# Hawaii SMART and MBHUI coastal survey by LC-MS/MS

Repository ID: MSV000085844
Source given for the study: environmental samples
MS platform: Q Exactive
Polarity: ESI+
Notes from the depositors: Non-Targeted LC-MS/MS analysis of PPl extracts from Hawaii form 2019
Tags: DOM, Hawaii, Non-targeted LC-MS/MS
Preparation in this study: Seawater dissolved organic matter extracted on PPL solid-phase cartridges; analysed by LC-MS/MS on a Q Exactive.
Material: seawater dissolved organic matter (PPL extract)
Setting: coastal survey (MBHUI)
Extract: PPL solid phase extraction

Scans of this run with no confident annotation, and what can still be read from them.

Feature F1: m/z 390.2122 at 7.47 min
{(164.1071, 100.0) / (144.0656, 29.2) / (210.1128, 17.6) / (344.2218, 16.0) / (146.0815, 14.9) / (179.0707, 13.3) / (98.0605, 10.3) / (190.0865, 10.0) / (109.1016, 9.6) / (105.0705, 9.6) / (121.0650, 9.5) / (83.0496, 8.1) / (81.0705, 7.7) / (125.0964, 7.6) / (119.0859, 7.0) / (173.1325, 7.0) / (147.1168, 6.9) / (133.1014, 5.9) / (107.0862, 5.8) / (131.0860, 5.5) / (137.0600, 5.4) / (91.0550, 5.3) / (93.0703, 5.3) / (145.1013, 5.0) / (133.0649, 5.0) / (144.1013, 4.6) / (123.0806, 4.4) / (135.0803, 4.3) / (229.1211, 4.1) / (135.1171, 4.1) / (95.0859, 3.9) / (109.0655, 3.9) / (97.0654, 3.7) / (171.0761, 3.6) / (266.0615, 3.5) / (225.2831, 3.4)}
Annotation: Tentative composition C18H32NO8+. This scan alone may not settle the call. (p = 0.76)

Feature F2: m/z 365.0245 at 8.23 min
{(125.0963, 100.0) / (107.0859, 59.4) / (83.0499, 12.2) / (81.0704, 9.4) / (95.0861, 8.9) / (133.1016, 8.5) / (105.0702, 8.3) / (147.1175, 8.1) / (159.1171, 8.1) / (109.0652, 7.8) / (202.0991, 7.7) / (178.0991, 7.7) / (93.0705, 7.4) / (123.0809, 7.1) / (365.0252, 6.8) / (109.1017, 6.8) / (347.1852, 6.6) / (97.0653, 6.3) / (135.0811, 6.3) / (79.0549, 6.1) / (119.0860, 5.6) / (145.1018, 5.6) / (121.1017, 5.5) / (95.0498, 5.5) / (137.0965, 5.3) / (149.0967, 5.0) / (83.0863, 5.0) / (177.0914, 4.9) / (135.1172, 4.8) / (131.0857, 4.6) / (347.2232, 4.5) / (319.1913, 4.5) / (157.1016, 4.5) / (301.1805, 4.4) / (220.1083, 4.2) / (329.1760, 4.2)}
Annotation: By mass alone: 147.1175 C11H15+, 133.1016 C10H13+, 125.0963 C8H13O+, 107.0859 C8H11+, 105.0702 C8H9+, 95.0861 C7H11+, 83.0499 C5H7O+, 81.0704 C6H9+. Formula candidates: C17H14ClO5S+ (88% of fragment height). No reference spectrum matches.

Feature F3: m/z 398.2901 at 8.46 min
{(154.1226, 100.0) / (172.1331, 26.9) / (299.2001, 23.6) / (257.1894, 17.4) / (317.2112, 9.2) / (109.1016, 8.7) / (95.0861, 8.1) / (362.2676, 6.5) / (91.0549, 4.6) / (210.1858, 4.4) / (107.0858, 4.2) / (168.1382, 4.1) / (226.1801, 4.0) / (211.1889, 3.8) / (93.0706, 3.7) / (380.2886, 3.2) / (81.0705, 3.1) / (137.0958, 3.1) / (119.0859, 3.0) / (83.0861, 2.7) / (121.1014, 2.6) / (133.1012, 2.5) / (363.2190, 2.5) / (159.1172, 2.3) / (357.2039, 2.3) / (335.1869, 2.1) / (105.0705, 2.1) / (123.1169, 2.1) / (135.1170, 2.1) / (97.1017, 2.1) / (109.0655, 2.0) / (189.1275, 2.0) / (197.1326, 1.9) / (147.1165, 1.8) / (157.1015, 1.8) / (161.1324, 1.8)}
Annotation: Main product ions: 172.1331 C9H18NO2+, 154.1226 C9H16NO+. Tentative composition C22H40NO5+. (p = 0.88)

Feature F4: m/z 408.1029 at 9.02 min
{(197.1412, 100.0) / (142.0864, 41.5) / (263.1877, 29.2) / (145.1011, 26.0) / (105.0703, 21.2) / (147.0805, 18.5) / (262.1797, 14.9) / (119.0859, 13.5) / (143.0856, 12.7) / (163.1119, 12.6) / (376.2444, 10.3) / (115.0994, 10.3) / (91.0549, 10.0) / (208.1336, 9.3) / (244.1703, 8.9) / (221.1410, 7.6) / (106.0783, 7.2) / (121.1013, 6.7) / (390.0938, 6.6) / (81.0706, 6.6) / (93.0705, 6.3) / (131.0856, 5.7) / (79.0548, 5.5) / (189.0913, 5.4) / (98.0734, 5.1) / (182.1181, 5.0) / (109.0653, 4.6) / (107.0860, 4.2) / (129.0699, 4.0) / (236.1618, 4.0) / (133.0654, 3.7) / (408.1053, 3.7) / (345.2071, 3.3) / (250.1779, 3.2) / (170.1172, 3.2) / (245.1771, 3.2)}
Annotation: By mass alone: 163.1119 C11H15O+, 145.1011 C11H13+, 143.0856 C11H11+, 142.0864 C7H12NO2+, 121.1013 C9H13+, 119.0859 C9H11+, 105.0703 C8H9+, 91.0549 C7H7+. Formula candidates: C20H23ClNO4S+ (84% of fragment height). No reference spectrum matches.

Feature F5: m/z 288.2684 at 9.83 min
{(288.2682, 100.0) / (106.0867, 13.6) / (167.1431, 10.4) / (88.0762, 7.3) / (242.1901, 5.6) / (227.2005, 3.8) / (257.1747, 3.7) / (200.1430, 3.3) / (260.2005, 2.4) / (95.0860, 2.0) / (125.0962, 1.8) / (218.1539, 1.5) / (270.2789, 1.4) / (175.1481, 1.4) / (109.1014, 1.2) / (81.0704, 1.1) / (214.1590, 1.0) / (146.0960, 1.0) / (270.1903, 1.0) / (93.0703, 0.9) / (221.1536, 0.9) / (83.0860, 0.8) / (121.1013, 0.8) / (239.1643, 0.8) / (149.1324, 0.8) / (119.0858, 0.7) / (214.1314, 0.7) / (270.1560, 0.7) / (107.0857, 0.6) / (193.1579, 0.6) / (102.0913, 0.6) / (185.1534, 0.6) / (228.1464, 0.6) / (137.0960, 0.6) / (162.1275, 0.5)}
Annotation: By mass alone: 149.1324 C11H17+, 121.1013 C9H13+, 109.1014 C8H13+, 95.0860 C7H11+, 93.0703 C7H9+, 88.0762 C4H10NO+, 83.0860 C6H11+, 81.0704 C6H9+. Formula: undetermined. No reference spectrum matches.

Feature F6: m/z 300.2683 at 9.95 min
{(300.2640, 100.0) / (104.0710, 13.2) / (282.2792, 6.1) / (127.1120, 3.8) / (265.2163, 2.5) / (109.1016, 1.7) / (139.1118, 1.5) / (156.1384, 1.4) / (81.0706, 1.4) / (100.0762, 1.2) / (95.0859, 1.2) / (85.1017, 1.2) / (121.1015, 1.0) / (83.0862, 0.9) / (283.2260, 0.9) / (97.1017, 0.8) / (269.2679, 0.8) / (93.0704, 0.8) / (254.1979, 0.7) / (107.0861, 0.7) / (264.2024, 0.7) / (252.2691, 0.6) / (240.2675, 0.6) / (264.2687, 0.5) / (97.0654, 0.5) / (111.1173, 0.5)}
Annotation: By mass alone: 121.1015 C9H13+, 109.1016 C8H13+, 100.0762 C5H10NO+, 97.1017 C7H13+, 95.0859 C7H11+, 85.1017 C6H13+, 83.0862 C6H11+, 81.0706 C6H9+. Formula: undetermined. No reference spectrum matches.

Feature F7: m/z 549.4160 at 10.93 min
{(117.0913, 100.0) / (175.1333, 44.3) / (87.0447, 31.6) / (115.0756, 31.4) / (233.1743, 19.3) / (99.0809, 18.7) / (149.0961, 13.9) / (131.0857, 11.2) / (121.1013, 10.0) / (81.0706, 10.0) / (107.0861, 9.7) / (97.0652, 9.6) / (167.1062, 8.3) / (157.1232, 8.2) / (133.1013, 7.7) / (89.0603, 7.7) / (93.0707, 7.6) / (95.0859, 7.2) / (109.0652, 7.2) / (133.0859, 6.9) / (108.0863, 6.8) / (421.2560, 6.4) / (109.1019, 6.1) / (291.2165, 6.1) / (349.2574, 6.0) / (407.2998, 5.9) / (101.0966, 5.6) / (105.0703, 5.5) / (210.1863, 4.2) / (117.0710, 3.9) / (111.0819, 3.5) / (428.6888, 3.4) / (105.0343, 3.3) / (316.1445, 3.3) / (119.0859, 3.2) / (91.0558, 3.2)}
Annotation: By mass alone: 149.0961 C10H13O+, 131.0857 C10H11+, 121.1013 C9H13+, 117.0913 C6H13O2+, 115.0756 C6H11O2+, 99.0809 C6H11O+, 87.0447 C4H7O2+, 81.0706 C6H9+. Formula candidates: C33H57O6+ (87% of fragment height). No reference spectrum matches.

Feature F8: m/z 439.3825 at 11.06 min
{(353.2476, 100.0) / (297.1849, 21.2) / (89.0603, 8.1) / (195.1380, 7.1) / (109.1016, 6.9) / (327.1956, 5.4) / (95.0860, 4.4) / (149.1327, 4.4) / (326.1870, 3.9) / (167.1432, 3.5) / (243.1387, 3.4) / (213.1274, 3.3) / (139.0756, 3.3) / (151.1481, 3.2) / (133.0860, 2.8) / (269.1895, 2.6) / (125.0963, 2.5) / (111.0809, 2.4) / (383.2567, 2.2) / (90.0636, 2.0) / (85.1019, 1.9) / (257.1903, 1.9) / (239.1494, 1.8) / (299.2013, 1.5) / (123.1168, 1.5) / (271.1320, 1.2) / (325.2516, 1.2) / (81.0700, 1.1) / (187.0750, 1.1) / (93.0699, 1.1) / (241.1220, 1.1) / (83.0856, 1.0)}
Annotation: By mass alone: 109.1016 C8H13+, 89.0603 C4H9O2+. Formula: undetermined. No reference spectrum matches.

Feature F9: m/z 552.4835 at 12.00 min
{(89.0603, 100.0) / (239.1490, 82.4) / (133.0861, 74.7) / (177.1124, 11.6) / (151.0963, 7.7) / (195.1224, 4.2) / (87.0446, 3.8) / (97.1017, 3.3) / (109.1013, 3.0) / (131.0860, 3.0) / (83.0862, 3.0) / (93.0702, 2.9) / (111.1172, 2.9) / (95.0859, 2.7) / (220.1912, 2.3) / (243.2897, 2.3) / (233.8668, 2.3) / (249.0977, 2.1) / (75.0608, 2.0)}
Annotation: Main product ions: 239.1490 C10H23O6+, 195.1224 C8H19O5+, 151.0963 C6H15O4+. Tentative composition C30H66NO7+. (p = 0.58).
Possible structures for C30H62O7 [M+NH4]+ (probability): CCCCCCCCCCCCCCCCCCOCCOCCOCCOCCOCCOCCO: 25%; CCCCCCCCCCCCCCCCCCC(O)COCCOCCOCCOCCOCCO: 16%; something else: 59%

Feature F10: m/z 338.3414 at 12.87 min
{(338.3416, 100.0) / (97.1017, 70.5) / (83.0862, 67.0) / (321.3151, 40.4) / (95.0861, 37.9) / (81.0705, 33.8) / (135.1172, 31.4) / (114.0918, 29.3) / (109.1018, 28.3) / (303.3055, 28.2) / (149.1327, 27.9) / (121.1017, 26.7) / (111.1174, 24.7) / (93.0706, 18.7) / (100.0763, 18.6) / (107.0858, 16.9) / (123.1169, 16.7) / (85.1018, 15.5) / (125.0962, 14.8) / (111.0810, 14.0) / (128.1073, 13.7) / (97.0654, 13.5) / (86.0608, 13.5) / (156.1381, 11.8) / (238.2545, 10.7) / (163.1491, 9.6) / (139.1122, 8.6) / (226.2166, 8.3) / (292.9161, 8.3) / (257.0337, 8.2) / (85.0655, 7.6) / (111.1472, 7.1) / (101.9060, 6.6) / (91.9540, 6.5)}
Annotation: Precursor loses NH3 to 321.3151, H2O + NH3 to 303.3055. Assigned ions: 321.3151 C22H41O+, 135.1172 C10H15+, 97.1017 C7H13+, 95.0861 C7H11+, 83.0862 C6H11+, 81.0705 C6H9+. C22H44NO+; most likely C22H43NO as [M+H]+. No structure assigned. Class: Fatty Acyls. (p = 0.96)
